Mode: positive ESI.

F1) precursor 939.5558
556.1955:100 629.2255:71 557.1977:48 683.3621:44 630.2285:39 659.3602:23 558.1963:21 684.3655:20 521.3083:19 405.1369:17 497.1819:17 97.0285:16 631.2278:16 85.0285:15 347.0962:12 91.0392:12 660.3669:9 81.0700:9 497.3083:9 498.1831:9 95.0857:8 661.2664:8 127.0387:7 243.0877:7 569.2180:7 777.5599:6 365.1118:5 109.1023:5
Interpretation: Low-mass fragments fit 97.0285 C5H5O2+, 95.0857 C7H11+, 91.0392 C3H7O3+, 85.0285 C4H5O2+, 81.0700 C6H9+. No formula scored well. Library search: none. Elutes at 6.7 min.

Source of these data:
Species: Zea mays with Bacillus subtilis
Mass spectrometer: Q-Exactive
Preparation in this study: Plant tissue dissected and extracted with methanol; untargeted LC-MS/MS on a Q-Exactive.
Material: corn plant tissue
Treatment: Bacillus subtilis inoculation
Extract: methanol
Data set: Corn-Bacillus Interaction V
Keywords: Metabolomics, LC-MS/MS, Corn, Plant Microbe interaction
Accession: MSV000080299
